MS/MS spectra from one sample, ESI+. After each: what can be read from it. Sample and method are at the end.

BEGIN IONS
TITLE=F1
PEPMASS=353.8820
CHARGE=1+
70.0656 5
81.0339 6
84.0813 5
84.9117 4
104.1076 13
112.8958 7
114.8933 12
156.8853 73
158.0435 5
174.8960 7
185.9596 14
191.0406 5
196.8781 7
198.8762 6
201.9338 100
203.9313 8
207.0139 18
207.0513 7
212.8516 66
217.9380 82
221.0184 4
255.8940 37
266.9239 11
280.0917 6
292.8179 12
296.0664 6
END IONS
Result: Reads as inorganic or metal-containing ion. Estimated probability 0.65. Retention time: 15 s.

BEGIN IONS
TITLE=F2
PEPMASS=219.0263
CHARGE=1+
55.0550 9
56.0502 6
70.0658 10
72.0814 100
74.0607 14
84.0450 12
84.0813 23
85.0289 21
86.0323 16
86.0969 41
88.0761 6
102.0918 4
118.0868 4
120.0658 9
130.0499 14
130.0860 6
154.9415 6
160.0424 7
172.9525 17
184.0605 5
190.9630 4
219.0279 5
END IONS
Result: Small ions: 130.0499 C5H8NO3+, 85.0289 C4H5O2+. No confident formula. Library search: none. Retention time: 22 s.

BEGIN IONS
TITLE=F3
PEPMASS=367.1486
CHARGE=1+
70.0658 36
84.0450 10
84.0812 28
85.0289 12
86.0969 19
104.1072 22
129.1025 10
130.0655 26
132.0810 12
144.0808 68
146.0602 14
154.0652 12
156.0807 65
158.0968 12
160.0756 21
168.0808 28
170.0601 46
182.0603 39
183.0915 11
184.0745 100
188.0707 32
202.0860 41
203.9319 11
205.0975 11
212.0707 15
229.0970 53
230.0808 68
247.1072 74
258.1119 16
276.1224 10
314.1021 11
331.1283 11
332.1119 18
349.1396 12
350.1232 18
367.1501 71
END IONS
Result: Precursor loses NH3 to 350.1232, H2O to 349.1396, 2 H2O to 331.1283, C6H10O5 to 205.0975. Small ions: 158.0968 C11H12N+, 156.0807 C11H10N+, 144.0808 C10H10N+, 132.0810 C9H10N+, 130.0655 C9H8N+, 104.1072 C5H14NO+, 86.0969 C5H12N+, 85.0289 C4H5O2+, 84.0812 C5H10N+, 84.0450 C4H6NO+, 70.0658 C4H8N+. No confident formula. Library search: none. Retention time: 26 s.

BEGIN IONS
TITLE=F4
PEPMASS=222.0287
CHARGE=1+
56.0503 8 C3H6N+
60.0815 4 C3H10N+ protonated trimethylamine
70.0657 27 C4H8N+
71.0735 6
72.0813 10 C4H10N+
84.0447 9 C4H6NO+
84.0813 9 C5H10N+
85.0289 4
86.0969 62 C5H12N+
98.0602 4 C5H8NO+
104.1073 88 C5H14NO+ choline
105.1106 77
108.0810 7
110.0968 6
126.0551 8
128.0705 4
133.0320 4
134.0965 4
138.0554 8
153.1387 7
158.0795 7
158.1175 9
159.0630 5
162.9558 60 C2H5KO4P+
176.0741 5
176.0901 10
186.0758 5
204.0858 7
222.0291 100 C5H14KNO4P+ (precursor)
END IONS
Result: [M+K]+ of C5H14NO4P, probably Phosphocholine, C[N+](C)(C)CCOP(=O)([O-])O. A better scan would help confirm this. Estimated probability 0.76. Retention time: 26 s.
Candidates for C5H14NO4P [M+K]+, with the chance of each: Phosphocholine, C[N+](C)(C)CCOP(=O)([O-])O (0.76); not listed (0.24)

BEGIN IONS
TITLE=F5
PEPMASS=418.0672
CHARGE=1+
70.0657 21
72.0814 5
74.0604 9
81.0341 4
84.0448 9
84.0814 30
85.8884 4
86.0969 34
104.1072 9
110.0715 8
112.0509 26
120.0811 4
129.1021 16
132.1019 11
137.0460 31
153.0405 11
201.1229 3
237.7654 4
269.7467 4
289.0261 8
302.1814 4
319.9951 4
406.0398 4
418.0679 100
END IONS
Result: Precursor loses C5H7NO3 to 289.0261. Small ions: 120.0811 C8H10N+, 110.0715 C5H8N3+, 104.1072 C5H14NO+, 86.0969 C5H12N+, 84.0814 C5H10N+, 84.0448 C4H6NO+, 81.0341 C5H5O+, 74.0604 C3H8NO+, 72.0814 C4H10N+, 70.0657 C4H8N+. Tentative formulas, best first: C13H18N5O7P2+ 0.18. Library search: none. Retention time: 29 s.

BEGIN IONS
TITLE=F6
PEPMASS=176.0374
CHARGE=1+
58.9957 18 C2H3S+
70.0657 95 C4H8N+
72.0450 6 C3H6NO+
74.0241 5 C2H4NO2+
84.0449 54 C4H6NO+
86.0064 25 C3H4NS+
86.9903 12 C3H3OS+
88.0398 10 C3H6NO2+
93.9019 18
105.0008 11 C3H5O2S+
112.0218 24 C5H6NS+
113.0712 72
114.0550 10 C5H8NO2+
115.0867 14
116.0708 13 C5H10NO2+
130.0322 46 C5H8NOS+
134.0446 7
134.9285 6
135.0036 6
148.0425 14 C5H10NO2S+
152.9385 32
153.0136 7
158.0276 6 C6H8NO2S+
159.0764 100
170.9489 6
176.0376 51 C6H10NO3S+ (precursor)
END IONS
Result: Composition C6H10NO3S+; not identified further. Estimated probability 0.99. Retention time: 34 s.
Candidates, with the chance of each: 2-acetyl-1,3-thiazolidine-4-carboxylic acid, CC(=O)C1NC(C(=O)O)CS1 as [M+H]+ (0.13); Lactoylcysteine, CC(O)C(=O)NC(CS)C(=O)O as [M+H-H2O]+ (0.03); not listed (0.84)

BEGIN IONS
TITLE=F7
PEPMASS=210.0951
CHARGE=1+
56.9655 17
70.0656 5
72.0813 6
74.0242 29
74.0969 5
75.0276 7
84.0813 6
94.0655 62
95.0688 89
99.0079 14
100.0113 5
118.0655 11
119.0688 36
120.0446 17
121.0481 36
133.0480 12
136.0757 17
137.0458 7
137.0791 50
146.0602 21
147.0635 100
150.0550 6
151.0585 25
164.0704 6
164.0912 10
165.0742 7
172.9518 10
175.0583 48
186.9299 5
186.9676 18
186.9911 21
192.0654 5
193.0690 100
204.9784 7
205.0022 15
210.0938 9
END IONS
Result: Composition C10H13N2O3+; not identified further. What was isolated is the M+1 isotope of that ion. Retention time: 41 s.

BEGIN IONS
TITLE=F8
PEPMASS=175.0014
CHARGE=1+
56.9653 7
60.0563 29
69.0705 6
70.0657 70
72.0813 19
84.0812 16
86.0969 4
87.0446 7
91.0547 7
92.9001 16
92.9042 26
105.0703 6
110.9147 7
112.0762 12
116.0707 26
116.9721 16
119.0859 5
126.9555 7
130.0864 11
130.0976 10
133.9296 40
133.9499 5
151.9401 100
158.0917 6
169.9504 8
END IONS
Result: No confident formula. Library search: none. Retention time: 46 s.

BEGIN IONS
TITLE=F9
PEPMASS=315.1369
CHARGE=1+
112.0218 9 C5H6NS+
124.0217 11 C6H6NS+
133.0649 9 C9H9O+
138.0548 5 C7H8NO2+
142.0322 14 C6H8NOS+
149.0597 8 C9H9O2+
159.0916 11 C10H11N2+
170.0269 100 C7H8NO2S+
180.0840 12 C10H14NS+
184.0870 9
194.1176 13 C11H16NO2+
226.0894 78 C11H16NO2S+
238.0858 14
258.0867 6
315.1390 9 C14H23N2O4S+ (precursor)
END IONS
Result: Best ion formula, uncertain: C14H23N2O4S+. This ion alone may not settle the call. Estimated probability 0.70. Retention time: 142 s.

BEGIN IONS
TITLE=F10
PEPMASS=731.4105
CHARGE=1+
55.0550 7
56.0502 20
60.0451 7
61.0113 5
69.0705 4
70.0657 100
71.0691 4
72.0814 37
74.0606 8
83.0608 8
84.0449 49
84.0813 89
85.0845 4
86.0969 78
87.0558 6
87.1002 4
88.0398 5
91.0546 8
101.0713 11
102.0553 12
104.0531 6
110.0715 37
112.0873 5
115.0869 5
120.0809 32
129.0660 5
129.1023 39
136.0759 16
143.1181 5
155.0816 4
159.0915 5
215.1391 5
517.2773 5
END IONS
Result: Small ions: 120.0809 C8H10N+, 115.0869 C5H11N2O+, 110.0715 C5H8N3+, 102.0553 C4H8NO2+, 101.0713 C4H9N2O+, 91.0546 C7H7+, 87.0558 C3H7N2O+, 86.0969 C5H12N+, 84.0813 C5H10N+, 84.0449 C4H6NO+, 83.0608 C4H7N2+, 74.0606 C3H8NO+, 72.0814 C4H10N+, 70.0657 C4H8N+, 60.0451 C2H6NO+, 56.0502 C3H6N+, 55.0550 C4H7+. No confident formula. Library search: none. Retention time: 144 s.

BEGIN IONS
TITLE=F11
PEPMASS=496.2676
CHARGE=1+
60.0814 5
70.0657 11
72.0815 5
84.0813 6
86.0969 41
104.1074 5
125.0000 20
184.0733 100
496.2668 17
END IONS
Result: Small ions: 104.1074 C5H14NO+, 86.0969 C5H12N+, 84.0813 C5H10N+, 70.0657 C4H8N+, 60.0814 C3H10N+. No confident formula. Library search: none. Retention time: 145 s.

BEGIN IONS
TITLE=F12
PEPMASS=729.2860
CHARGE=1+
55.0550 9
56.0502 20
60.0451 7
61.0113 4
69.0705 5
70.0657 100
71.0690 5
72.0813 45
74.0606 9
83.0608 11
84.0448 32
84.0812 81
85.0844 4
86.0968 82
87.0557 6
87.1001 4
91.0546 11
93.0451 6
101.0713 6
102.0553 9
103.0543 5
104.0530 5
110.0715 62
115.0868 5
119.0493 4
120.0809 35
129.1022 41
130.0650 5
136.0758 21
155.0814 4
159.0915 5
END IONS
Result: Small ions: 159.0915 C10H11N2+, 120.0809 C8H10N+, 115.0868 C5H11N2O+, 110.0715 C5H8N3+, 102.0553 C4H8NO2+, 101.0713 C4H9N2O+, 93.0451 C5H5N2+, 91.0546 C7H7+, 87.0557 C3H7N2O+, 86.0968 C5H12N+, 84.0812 C5H10N+, 84.0448 C4H6NO+, 83.0608 C4H7N2+, 74.0606 C3H8NO+, 72.0813 C4H10N+, 70.0657 C4H8N+, 60.0451 C2H6NO+, 56.0502 C3H6N+, 55.0550 C4H7+. Tentative formulas, best first: C24H49N4O21+ 0.15. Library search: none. Retention time: 146 s.

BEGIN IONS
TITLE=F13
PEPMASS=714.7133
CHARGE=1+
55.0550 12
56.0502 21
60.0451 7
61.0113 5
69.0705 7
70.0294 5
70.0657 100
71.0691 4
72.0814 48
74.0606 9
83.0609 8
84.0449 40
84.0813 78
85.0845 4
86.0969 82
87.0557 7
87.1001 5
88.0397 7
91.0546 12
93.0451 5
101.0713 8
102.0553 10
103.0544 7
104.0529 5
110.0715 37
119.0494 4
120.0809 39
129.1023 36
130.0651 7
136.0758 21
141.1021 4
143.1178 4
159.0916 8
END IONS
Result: Small ions: 159.0916 C10H11N2+, 130.0651 C9H8N+, 120.0809 C8H10N+, 110.0715 C5H8N3+, 103.0544 C8H7+, 102.0553 C4H8NO2+, 101.0713 C4H9N2O+, 91.0546 C7H7+, 88.0397 C3H6NO2+, 87.0557 C3H7N2O+, 86.0969 C5H12N+, 84.0813 C5H10N+, 84.0449 C4H6NO+, 83.0609 C4H7N2+, 74.0606 C3H8NO+, 72.0814 C4H10N+, 70.0657 C4H8N+, 69.0705 C5H9+, 60.0451 C2H6NO+, 56.0502 C3H6N+, 55.0550 C4H7+. Tentative formulas, best first: C48H92NO2+ 0.30. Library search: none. Retention time: 147 s.

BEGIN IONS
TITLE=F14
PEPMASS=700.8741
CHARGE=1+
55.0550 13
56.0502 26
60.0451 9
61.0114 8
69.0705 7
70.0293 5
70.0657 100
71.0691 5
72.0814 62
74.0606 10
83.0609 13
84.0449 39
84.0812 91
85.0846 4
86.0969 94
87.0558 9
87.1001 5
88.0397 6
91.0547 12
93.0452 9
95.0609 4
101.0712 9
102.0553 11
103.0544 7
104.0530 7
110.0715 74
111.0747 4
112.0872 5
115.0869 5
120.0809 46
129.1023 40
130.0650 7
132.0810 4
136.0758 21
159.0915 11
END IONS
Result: Small ions: 159.0915 C10H11N2+, 130.0650 C9H8N+, 120.0809 C8H10N+, 115.0869 C5H11N2O+, 112.0872 C5H10N3+, 110.0715 C5H8N3+, 103.0544 C8H7+, 102.0553 C4H8NO2+, 101.0712 C4H9N2O+, 93.0452 C5H5N2+, 91.0547 C7H7+, 88.0397 C3H6NO2+, 87.0558 C3H7N2O+, 86.0969 C5H12N+, 84.0812 C5H10N+, 84.0449 C4H6NO+, 83.0609 C4H7N2+, 74.0606 C3H8NO+, 72.0814 C4H10N+, 70.0657 C4H8N+, 69.0705 C5H9+, 60.0451 C2H6NO+, 56.0502 C3H6N+, 55.0550 C4H7+. No confident formula. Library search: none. Retention time: 148 s.

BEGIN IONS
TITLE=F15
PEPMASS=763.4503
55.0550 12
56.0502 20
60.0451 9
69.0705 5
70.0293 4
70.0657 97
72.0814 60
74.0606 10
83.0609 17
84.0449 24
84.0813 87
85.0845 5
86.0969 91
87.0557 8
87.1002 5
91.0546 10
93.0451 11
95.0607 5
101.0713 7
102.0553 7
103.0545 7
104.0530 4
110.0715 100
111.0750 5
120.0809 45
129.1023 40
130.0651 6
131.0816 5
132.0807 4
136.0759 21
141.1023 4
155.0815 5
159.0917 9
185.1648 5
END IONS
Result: Small ions: 159.0917 C10H11N2+, 131.0816 C5H11N2O2+, 130.0651 C9H8N+, 120.0809 C8H10N+, 110.0715 C5H8N3+, 103.0545 C8H7+, 102.0553 C4H8NO2+, 101.0713 C4H9N2O+, 93.0451 C5H5N2+, 91.0546 C7H7+, 87.0557 C3H7N2O+, 86.0969 C5H12N+, 84.0813 C5H10N+, 84.0449 C4H6NO+, 83.0609 C4H7N2+, 74.0606 C3H8NO+, 72.0814 C4H10N+, 70.0657 C4H8N+, 60.0451 C2H6NO+, 56.0502 C3H6N+, 55.0550 C4H7+. No confident formula. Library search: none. Retention time: 148 s.

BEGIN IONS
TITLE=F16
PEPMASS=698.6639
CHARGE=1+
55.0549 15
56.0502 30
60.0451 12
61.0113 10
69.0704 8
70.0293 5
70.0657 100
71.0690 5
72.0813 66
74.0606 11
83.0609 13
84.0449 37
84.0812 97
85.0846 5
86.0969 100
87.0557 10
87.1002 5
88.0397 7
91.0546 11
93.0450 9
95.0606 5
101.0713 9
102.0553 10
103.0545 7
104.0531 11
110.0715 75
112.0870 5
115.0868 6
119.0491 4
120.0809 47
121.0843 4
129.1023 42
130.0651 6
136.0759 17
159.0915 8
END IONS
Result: Tentative formulas, best first: C43H88NO5+ 0.74. Under C43H88NO5+: peaks explained: 119.0491 C8H7O+, 103.0545 C8H7+, 91.0546 C7H7+, 69.0704 C5H9+, 55.0549 C4H7+. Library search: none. Retention time: 149 s.

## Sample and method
Source: Golden Syrian hamster
Acquired on: Q Exactive Plus
Run details: treatment: antibiotics; health: infected with Leishmania donovani; method: C8 column, positive mode, Q Exactive Plus; material: spleen
Dataset: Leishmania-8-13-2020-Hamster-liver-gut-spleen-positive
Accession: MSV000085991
